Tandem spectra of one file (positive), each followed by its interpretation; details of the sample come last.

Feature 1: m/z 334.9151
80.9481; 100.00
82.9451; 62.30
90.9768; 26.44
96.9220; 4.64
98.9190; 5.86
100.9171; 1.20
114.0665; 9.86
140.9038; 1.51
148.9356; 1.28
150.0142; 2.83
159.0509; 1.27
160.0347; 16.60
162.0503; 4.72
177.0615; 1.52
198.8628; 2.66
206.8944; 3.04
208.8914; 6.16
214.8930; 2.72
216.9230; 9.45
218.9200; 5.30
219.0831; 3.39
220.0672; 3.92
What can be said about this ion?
Reads as inorganic or metal-containing ion. (p = 0.80). It comes off at 0.2 min.

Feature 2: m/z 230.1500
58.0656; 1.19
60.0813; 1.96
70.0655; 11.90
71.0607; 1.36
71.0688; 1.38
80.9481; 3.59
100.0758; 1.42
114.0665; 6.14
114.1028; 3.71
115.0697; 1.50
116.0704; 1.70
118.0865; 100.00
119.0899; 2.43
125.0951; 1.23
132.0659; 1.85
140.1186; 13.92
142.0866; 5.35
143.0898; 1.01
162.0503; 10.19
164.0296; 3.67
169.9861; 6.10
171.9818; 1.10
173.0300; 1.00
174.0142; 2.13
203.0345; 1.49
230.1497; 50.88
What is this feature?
By mass alone: 142.0866 C7H12NO2+, 140.1186 C7H14N3+, 118.0865 C5H12NO2+, 114.0665 C4H8N3O+, 70.0655 C4H8N+. Ranked ion formulas (unconfirmed): C10H20N3O3+ (65% of fragment height). It comes off at 0.2 min.

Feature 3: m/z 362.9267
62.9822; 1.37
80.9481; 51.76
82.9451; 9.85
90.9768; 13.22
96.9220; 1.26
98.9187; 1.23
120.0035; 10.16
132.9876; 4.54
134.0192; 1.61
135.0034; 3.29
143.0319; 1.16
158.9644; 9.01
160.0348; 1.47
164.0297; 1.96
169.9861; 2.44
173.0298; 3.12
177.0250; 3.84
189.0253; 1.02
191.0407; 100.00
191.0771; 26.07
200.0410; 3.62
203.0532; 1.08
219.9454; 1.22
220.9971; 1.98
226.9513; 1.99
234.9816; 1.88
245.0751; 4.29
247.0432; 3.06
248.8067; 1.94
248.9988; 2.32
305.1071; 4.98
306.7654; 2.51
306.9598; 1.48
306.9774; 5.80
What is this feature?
Reads as inorganic or metal-containing ion. This scan alone may not settle the call. (p = 0.78). It comes off at 0.3 min.

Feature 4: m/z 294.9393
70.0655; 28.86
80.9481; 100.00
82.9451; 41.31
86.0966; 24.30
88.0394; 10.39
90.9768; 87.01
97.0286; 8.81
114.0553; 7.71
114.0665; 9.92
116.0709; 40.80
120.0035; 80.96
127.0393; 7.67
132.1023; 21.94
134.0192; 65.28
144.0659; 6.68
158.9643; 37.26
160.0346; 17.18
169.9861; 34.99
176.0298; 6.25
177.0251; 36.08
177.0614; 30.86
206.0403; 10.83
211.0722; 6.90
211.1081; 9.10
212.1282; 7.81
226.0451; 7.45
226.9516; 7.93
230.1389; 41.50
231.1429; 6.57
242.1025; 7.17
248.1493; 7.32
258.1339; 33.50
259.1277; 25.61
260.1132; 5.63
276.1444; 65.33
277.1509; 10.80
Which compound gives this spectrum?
Reads as inorganic or metal-containing ion. This scan alone may not settle the call. (p = 0.78). It comes off at 0.3 min.

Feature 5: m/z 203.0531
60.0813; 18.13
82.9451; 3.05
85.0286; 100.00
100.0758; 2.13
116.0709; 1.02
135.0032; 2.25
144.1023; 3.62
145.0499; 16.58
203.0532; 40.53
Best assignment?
Ion formula probably C6H12NaO6+. (p = 0.52). It comes off at 0.3 min.
Peak assignments: 203.0532 precursor; 145.0499 C6H9O4+ (H3NaO2 lost); 85.0286 C4H5O2+

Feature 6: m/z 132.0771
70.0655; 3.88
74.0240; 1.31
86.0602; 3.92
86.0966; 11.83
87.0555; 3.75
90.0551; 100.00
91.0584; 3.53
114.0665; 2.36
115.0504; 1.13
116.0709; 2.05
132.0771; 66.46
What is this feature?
[M+H]+ of C4H9N3O2, probably Creatine, CN(CC(=O)O)C(=N)N. Class: Carboxylic acids and derivatives. (p = 0.89). It comes off at 0.3 min.
Peak assignments: 132.0771 precursor; 90.0551 C3H8NO2+ (CH2N2 lost)
Possible structures for C4H9N3O2 [M+H]+ (probability): Creatine, CN(CC(=O)O)C(=N)N: 0.89; not listed: 0.11

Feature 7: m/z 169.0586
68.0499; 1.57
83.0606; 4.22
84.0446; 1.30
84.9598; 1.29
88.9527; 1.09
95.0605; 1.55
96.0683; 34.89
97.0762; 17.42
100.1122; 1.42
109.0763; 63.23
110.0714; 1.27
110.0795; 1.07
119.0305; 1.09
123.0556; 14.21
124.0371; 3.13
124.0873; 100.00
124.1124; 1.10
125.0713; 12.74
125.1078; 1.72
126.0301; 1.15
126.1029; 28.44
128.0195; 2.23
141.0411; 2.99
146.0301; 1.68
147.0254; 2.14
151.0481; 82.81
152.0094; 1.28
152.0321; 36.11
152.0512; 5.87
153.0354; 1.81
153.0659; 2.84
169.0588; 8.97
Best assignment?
The ion is C5H10N2NaO3+. It comes off at 0.3 min.

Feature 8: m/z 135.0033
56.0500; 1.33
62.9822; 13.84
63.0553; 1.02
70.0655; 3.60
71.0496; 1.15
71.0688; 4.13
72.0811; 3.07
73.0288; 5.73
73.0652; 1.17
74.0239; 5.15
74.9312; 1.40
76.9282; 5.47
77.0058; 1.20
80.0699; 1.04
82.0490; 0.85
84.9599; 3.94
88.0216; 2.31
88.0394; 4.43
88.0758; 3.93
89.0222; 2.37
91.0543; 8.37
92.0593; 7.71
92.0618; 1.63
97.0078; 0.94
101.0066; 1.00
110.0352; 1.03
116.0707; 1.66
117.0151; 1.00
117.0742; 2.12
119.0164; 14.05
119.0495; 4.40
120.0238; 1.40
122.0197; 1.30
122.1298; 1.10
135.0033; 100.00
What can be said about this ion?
No confident match or formula. It comes off at 0.3 min.

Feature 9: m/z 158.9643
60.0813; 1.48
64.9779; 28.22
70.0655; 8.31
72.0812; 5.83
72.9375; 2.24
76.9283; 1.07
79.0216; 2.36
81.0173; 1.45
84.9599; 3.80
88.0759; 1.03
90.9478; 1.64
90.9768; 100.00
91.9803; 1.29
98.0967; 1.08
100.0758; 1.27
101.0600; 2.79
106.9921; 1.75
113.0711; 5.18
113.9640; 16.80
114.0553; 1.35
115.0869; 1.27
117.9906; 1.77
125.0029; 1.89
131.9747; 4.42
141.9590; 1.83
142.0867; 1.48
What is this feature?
Reads as inorganic or metal-containing ion. This scan alone may not settle the call. (p = 0.78). It comes off at 0.3 min.

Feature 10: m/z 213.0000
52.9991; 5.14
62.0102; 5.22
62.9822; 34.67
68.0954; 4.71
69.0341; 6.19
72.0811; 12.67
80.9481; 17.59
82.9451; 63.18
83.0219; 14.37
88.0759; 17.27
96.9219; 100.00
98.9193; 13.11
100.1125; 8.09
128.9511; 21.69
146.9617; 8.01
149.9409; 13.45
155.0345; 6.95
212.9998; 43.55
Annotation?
Reads as inorganic or metal-containing ion. (p = 0.80). It comes off at 0.3 min.

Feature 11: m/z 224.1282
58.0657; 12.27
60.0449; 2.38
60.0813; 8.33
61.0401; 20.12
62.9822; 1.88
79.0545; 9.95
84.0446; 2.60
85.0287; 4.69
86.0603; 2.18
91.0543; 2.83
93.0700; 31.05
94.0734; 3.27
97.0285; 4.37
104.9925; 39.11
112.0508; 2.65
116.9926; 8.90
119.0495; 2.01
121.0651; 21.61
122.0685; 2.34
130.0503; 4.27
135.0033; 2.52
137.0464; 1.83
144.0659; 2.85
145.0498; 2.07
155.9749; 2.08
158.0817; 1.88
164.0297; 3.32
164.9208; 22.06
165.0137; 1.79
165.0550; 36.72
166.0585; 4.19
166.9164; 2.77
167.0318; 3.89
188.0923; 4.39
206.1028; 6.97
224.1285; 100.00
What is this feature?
Ion formula probably C12H18NO3+. (p = 0.57). It comes off at 0.3 min.
Peak assignments: 224.1285 precursor; 165.0550 C9H9O3+ (C3H9N lost); 158.0817 C7H12NO3+ (C5H6 lost); 144.0659 C6H10NO3+ (C6H8 lost); 130.0503 C5H8NO3+ (C7H10 lost); 121.0651 C8H9O+; 119.0495 C8H7O+; 97.0285 C5H5O2+; 93.0700 C7H9+; 91.0543 C7H7+; 86.0603 C4H8NO+; 85.0287 C4H5O2+; 84.0446 C4H6NO+; 79.0545 C6H7+; 60.0813 C3H10N+; 60.0449 C2H6NO+; 58.0657 C3H8N+

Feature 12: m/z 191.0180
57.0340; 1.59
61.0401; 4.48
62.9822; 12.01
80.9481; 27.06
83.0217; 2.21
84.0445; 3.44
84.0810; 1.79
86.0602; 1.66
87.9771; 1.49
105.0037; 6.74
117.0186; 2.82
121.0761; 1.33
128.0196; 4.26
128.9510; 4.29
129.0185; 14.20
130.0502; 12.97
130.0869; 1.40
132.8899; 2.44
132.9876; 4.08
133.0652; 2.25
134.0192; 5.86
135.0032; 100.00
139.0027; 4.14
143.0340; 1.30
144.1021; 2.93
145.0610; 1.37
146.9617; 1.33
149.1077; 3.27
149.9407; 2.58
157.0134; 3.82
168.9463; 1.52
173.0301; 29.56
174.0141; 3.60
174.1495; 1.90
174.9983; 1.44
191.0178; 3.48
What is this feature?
The ion is C5H4N4NaO3+. Another ion of the same compound would help confirm this. It comes off at 0.3 min.

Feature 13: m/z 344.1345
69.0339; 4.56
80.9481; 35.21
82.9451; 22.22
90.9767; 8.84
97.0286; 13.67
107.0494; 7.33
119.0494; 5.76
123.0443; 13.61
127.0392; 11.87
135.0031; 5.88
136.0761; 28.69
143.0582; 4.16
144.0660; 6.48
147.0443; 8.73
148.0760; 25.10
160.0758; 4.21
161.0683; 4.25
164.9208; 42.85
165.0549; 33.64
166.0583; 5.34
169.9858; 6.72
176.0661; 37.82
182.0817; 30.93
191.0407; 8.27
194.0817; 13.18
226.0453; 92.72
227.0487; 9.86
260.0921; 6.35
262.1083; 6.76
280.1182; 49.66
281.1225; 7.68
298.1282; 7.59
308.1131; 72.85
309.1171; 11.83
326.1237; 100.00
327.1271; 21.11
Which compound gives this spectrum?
[M+H]+ of C15H21NO8; probably N-Fructosyl tyrosine, O=C(O)C(Cc1ccc(O)cc1)NCC1(O)OC(CO)C(O)C1O or a near isomer. (p = 0.85). It comes off at 0.4 min.
Peak assignments: 326.1237 C15H20NO7+ (H2O lost); 308.1131 C15H18NO6+ (2 H2O lost); 298.1282 C14H20NO6+ (CH2O2 lost); 280.1182 C14H18NO5+ (CH2O2 + H2O lost); 262.1083 C14H16NO4+ (CH6O4 lost); 260.0921 C14H14NO4+ (CH8O4 lost); 194.0817 C10H12NO3+; 182.0817 C9H12NO3+; 165.0549 C9H9O3+; 160.0758 C10H10NO+; 148.0760 C9H10NO+; 147.0443 C9H7O2+; 144.0660 C6H10NO3+; 136.0761 C8H10NO+; 127.0392 C6H7O3+; 123.0443 C7H7O2+; 119.0494 C8H7O+; 107.0494 C7H7O+; 97.0286 C5H5O2+; 69.0339 C4H5O+
Possible structures for C15H21NO8 [M+H]+ (probability): N-Fructosyl tyrosine, O=C(O)C(Cc1ccc(O)cc1)NCC1(O)OC(CO)C(O)C1O: 0.25; N-(1-deoxy-fructopyranos-1-yl)-tyrosine betaine, O=C(O)C(Cc1ccc(O)cc1)NCC1(O)OCC(O)C(O)C1O: 0.17; O=C(O)C(Cc1ccc(O)cc1)NCC(=O)C(O)C(O)C(O)CO: 0.03; not listed: 0.55

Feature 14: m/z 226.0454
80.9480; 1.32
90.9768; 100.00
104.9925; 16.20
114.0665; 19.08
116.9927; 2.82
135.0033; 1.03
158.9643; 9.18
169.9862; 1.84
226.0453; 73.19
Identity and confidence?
Reads as inorganic or metal-containing ion. (p = 0.80). It comes off at 0.4 min.

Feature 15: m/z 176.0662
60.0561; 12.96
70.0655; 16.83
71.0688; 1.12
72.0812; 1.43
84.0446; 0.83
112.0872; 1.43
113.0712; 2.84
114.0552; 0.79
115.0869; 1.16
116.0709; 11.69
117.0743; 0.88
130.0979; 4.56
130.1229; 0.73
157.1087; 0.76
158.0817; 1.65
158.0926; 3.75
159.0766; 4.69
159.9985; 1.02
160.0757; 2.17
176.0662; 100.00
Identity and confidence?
By mass alone: 113.0712 C5H9N2O+. It comes off at 0.4 min.

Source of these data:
Organism: Homo sapiens
Instrument: Q Exactive
Sample: material: serum
Project: U19 T1000 Serum Untargeted Metabolomics
Tags: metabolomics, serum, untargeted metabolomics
